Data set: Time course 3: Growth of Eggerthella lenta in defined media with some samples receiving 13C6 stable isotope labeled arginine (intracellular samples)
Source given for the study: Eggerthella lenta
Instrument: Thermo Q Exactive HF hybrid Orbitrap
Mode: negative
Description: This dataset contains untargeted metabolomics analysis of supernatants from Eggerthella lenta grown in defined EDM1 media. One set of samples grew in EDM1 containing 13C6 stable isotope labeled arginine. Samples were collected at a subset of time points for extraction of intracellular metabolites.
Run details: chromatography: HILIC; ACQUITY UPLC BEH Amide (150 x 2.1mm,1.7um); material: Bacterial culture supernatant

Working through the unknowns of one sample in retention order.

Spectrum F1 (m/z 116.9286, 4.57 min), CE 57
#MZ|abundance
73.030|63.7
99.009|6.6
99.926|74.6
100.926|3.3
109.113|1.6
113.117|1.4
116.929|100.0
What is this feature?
No annotation. The spectrum may be mixed.

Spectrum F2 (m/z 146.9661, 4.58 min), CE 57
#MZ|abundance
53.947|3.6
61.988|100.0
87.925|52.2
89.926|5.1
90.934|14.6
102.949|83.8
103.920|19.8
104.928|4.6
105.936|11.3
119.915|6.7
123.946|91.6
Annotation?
Likely inorganic or metal-containing ion. Confidence 0.80. The spectrum may be mixed.

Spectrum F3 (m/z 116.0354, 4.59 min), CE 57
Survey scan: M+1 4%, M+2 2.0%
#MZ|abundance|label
72.046|16.1|C3H6NO-
73.030|60.1|C3H5O2-
89.015|4.7|
98.025|28.9|C4H4NO2-
99.009|4.4|C4H3O3-
99.926|100.0|
116.035|12.8|precursor
Identity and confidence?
The ion is C4H6NO3-. Confidence 1.00.

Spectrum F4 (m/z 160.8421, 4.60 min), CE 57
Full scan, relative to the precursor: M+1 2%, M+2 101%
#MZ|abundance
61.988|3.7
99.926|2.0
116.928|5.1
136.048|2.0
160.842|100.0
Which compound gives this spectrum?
Likely inorganic or metal-containing ion. This scan alone may not settle the call. Confidence 0.78.

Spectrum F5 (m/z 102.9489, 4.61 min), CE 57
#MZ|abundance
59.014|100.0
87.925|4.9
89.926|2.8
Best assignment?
Likely inorganic or metal-containing ion. This scan alone may not settle the call. Confidence 0.78. The spectrum may be mixed.

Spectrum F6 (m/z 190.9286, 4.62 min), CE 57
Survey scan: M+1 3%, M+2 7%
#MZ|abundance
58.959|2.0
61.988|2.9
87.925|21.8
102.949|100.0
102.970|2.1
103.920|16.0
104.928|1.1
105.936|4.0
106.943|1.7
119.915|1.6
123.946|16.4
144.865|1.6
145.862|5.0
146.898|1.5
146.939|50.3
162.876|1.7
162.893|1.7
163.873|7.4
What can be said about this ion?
Likely inorganic or metal-containing ion. Confidence 0.80.

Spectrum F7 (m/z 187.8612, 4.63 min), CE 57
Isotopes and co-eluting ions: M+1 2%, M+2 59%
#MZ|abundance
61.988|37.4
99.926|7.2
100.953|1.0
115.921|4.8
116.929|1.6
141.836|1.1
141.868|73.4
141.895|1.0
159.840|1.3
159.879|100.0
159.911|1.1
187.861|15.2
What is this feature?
Likely inorganic or metal-containing ion. Confidence 0.80.

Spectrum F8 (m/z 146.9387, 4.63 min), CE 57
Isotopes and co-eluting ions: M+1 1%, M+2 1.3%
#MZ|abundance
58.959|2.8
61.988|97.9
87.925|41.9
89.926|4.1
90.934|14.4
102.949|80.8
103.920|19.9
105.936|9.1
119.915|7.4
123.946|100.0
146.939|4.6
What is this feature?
Likely inorganic or metal-containing ion. Confidence 0.80.
